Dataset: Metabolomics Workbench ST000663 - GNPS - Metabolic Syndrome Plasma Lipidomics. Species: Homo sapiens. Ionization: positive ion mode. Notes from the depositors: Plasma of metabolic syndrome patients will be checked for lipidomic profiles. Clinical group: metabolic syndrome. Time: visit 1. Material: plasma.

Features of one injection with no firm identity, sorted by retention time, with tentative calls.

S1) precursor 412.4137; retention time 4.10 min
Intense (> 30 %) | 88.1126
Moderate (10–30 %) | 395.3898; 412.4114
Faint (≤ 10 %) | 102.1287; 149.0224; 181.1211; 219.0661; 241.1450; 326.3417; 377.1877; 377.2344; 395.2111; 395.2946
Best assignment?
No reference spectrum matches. Tentative formulas, best first: C26H54NO2+ 0.80. Top candidate: [M+H]+ of C26H53NO2. Assuming C26H54NO2+: main product ions: 395.3898 C26H51O2+, 88.1126 C5H14N+.

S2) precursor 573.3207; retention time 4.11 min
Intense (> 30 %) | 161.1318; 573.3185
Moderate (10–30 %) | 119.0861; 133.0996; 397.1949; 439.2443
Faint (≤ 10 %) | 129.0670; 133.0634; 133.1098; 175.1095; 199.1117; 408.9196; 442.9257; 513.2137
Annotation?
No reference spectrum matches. No formula scored well. Small ions: 161.1318 C12H17+, 119.0861 C9H11+.

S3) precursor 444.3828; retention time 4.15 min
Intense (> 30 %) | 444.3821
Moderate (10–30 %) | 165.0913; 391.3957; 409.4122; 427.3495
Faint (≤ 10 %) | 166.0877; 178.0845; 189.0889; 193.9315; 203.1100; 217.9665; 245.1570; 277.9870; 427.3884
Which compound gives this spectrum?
Best ion formula, uncertain: C29H50NO2+. A better scan would help confirm this.

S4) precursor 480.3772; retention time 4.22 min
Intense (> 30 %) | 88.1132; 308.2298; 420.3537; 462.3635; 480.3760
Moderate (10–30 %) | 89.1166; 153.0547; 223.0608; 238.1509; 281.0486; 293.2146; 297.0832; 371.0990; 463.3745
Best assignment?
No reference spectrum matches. No formula scored well.

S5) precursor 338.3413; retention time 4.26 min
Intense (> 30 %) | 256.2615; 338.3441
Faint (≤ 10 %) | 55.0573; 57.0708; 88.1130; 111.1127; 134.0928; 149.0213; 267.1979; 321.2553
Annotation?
Best ion formula, uncertain: C22H44NO+. A better scan would help confirm this.

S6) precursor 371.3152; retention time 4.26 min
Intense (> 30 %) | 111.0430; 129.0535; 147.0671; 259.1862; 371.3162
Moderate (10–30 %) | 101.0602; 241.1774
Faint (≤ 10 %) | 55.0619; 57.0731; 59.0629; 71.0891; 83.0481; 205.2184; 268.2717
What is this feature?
Best ion formula, uncertain: C22H43O4+. A better scan would help confirm this.

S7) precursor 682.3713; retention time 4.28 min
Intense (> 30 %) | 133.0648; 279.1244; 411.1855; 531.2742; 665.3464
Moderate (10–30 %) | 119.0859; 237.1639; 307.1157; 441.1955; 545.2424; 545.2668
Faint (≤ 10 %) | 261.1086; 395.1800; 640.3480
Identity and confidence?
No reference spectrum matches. No formula scored well. Precursor loses NH3 to 665.3464. Small ions: 119.0859 C9H11+.

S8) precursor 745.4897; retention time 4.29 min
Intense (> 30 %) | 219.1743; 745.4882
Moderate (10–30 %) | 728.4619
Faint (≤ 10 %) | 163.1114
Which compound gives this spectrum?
[M+NH4]+ of C44H61N3O6; best candidate, uncertain: CC(C)(C)c1cc(Cn2c(=O)n(Cc3cc(C(C)(C)C)c(O)c(C(C)(C)C)c3)c(=O)n(Cc3cc(C(C)(C)C)c(O)c(C(C)(C)C)c3)c2=O)ccc1O. Class: Benzene and substituted derivatives.
Peaks:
- 745.4882: C44H65N4O6+ (precursor)
- 728.4619: C44H62N3O6+
- 219.1743: C15H23O+
- 163.1114: C11H15O+
Chance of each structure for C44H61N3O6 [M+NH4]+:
- 67% CC(C)(C)c1cc(Cn2c(=O)n(Cc3cc(C(C)(C)C)c(O)c(C(C)(C)C)c3)c(=O)n(Cc3cc(C(C)(C)C)c(O)c(C(C)(C)C)c3)c2=O)ccc1O
- 33% other

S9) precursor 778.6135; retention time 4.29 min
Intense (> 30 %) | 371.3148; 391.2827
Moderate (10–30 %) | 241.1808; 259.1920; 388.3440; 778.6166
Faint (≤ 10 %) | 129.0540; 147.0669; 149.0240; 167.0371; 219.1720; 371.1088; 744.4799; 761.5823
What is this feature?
Best ion formula, uncertain: C46H84NO8+. This ion alone may not settle the call.
Peaks:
- 778.6166: C46H84NO8+ (precursor)
- 391.2827: C24H39O4+
- 388.3440: C22H46NO4+
- 371.3148: C22H43O4+
- 259.1920: C14H27O4+
- 241.1808: C14H25O3+
- 149.0240: C8H5O3+
- 129.0540: C6H9O3+

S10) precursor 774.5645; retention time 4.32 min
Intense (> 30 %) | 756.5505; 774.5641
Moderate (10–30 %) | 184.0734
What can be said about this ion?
Tentatively the lipid PC 34:2;O (C42H80NO9P, [M+H]+). A better scan would help confirm this.
Peaks:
- 774.5641: C42H81NO9P+ (precursor)
- 756.5505: C42H79NO8P+
- 184.0734: C5H15NO4P+

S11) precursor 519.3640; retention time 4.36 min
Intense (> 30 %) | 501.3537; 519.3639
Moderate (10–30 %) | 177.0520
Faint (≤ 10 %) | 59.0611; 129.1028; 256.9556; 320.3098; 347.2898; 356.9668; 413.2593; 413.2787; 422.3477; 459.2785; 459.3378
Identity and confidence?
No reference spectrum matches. No formula scored well. Precursor loses H2O to 501.3537. Small ions: 129.1028 C6H13N2O+.

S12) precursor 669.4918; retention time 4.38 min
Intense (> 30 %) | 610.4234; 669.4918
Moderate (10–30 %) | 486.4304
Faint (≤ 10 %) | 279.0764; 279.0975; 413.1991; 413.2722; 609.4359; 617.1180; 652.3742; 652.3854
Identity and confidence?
Tentatively the lipid SM 30:1;O2 (C35H71N2O6P, [M+Na]+).
Peaks:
- 669.4918: C35H71N2NaO6P+ (precursor)
- 610.4234: C32H62NNaO6P+
- 609.4359: C32H63N2NaO5P+

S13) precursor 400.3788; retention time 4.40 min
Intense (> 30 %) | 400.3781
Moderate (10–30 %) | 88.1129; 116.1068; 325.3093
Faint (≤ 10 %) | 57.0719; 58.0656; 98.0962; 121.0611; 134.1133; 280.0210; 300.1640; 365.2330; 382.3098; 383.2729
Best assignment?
C24H50NO3+; most likely C24H49NO3 as [M+H]+. No structure assigned. Class: Fatty Acyls. A better scan would help confirm this.
Peaks:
- 400.3781: C24H50NO3+ (precursor)
- 325.3093: C21H41O2+
- 116.1068: C6H14NO+
- 98.0962: C6H12N+
- 88.1129: C5H14N+
- 58.0656: C3H8N+

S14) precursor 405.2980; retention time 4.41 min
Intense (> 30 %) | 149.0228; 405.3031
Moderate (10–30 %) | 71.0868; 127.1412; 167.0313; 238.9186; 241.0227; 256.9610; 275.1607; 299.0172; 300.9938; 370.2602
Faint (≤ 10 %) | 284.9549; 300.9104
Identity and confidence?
C25H41O4+; most likely C25H40O4 as [M+H]+. No structure assigned.

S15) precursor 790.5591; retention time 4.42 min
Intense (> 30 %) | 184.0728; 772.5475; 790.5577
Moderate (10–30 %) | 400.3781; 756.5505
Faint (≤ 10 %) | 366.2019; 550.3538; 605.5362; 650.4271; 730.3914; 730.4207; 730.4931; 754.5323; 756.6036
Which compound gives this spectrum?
Best ion formula, uncertain: C42H81NO10P+.
Peaks:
- 790.5577: C42H81NO10P+ (precursor)
- 772.5475: C42H79NO9P+
- 605.5362: C35H73O7+
- 400.3781: C24H50NO3+
- 184.0728: C5H15NO4P+

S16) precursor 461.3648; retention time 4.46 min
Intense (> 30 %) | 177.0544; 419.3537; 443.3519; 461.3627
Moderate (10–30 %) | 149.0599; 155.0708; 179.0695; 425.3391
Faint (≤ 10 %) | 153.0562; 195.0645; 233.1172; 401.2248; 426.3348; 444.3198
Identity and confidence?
C29H49O4+; most likely C29H48O4 as [M+H]+. No structure assigned.
Peaks:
- 461.3627: C29H49O4+ (precursor)
- 443.3519: C29H47O3+
- 425.3391: C29H45O2+
- 419.3537: C27H47O3+
- 233.1172: C14H17O3+
- 195.0645: C10H11O4+
- 179.0695: C10H11O3+
- 177.0544: C10H9O3+
- 155.0708: C8H11O3+
- 149.0599: C9H9O2+
Chance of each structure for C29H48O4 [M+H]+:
- 6% Cc1c(O)c(C)c(C(=O)O)c2c1CCC(C)(CCCC(C)CCCC(C)CCCC(C)C)O2
- 5% Cc1c(C)c2c(c(C(=O)O)c1O)CCC(C)(CCCC(C)CCCC(C)CCCC(C)C)O2
- 89% other

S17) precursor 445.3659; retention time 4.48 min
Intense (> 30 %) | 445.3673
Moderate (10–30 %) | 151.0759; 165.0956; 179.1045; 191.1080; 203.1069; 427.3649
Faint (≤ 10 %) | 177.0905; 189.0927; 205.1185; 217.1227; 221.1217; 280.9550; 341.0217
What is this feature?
Best ion formula, uncertain: C29H49O3+.

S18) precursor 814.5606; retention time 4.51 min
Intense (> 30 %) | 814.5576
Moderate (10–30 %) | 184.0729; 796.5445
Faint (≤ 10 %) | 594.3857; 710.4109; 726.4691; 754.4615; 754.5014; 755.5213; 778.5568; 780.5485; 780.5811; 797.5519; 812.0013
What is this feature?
Best ion formula, uncertain: C44H81NO10P+. Class: Glycerophospholipids.
Peaks:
- 814.5576: C44H81NO10P+ (precursor)
- 796.5445: C44H79NO9P+
- 755.5213: C42H76O9P+
- 754.5014: C41H73NO9P+
- 726.4691: C39H69NO9P+
- 184.0729: C5H15NO4P+

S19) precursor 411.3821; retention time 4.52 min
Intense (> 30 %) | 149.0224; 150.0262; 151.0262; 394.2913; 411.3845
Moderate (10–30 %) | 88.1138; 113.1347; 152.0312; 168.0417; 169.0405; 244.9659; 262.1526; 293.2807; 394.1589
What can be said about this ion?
Best ion formula, uncertain: C26H51O3+. A better scan would help confirm this.

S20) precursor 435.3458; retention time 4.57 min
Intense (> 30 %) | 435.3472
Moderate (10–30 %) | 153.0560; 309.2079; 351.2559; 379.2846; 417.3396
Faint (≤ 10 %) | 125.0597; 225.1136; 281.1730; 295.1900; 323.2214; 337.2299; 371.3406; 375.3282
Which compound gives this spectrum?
Best ion formula, uncertain: C27H47O4+. A better scan would help confirm this.

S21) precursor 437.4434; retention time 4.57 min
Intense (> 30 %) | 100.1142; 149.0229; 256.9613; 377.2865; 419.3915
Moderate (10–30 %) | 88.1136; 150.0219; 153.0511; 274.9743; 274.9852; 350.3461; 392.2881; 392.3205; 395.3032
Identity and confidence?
Best ion formula, uncertain: C28H57N2O+. A better scan would help confirm this.

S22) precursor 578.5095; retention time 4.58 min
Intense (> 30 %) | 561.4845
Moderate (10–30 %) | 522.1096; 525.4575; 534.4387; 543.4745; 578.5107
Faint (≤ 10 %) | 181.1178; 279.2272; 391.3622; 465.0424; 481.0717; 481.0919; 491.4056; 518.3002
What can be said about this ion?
C36H68NO4+; most likely C36H64O4 as [M+NH4]+. No structure assigned. A better scan would help confirm this.
Peaks:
- 578.5107: C36H68NO4+ (precursor)
- 561.4845: C36H65O4+
- 543.4745: C36H63O3+
Chance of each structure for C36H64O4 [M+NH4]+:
- 24% CCCCCCC1C=CC(CCCCCCCC(=O)O)C(C=CCCCCCCCC(=O)O)C1CCCCCC
- 10% CCCCCC=CCC1C(CCCCCC)C=CC(CCCCCCCC(=O)O)C1CCCCCCCC(=O)O
- 6% CCCCCC1C=CC(CCCCCCCCC(=O)O)C(C=CCCCCCCCCC(=O)O)C1CCCCC
- 60% other

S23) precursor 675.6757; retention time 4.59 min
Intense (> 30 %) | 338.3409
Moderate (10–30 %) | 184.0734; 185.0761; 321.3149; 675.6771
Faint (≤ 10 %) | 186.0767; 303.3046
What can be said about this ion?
Composition C44H87N2O2+; not identified further. A better scan would help confirm this.
Peaks:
- 675.6771: C44H87N2O2+ (precursor)
- 338.3409: C22H44NO+
- 321.3149: C22H41O+

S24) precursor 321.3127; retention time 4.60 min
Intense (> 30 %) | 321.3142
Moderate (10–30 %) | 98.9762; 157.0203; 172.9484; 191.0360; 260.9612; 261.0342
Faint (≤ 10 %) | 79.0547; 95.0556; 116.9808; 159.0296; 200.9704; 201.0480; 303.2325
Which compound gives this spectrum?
Best ion formula, uncertain: C22H41O+. A better scan would help confirm this.

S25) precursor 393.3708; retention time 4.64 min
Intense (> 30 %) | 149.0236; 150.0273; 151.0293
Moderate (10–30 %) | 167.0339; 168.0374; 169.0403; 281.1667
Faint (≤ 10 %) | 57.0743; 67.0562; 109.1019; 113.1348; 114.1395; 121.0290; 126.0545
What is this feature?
Best ion formula, uncertain: C26H49O2+. This ion alone may not settle the call. Much of the strong signal is not assigned to this ion.

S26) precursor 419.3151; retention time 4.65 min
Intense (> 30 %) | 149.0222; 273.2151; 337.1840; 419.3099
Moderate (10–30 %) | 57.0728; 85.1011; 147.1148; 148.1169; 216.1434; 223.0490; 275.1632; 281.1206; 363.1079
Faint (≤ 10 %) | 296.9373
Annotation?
Best ion formula, uncertain: C26H43O4+.

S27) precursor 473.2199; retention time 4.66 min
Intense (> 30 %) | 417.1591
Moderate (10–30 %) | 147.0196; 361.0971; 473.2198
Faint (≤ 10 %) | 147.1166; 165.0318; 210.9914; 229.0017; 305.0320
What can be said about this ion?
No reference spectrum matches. No formula scored well. Precursor loses C4H8 to 417.1591. Small ions: 147.1166 C11H15+.

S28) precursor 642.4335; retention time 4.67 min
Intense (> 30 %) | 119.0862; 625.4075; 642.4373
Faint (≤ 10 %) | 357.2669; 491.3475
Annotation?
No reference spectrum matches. No formula scored well. Precursor loses NH3 to 625.4075. Small ions: 119.0862 C9H11+.

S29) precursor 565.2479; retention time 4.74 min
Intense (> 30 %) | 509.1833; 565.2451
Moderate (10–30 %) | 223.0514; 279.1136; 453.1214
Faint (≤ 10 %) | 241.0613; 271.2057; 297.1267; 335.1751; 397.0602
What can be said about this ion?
Best ion formula, uncertain: C29H43O7P2+.
Peaks:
- 565.2451: C29H43O7P2+ (precursor)
- 509.1833: C25H35O7P2+
- 453.1214: C21H27O7P2+
- 397.0602: C17H19O7P2+
- 335.1751: C12H33O6P2+
- 271.2057: C19H27O+
- 223.0514: C11H12O3P+
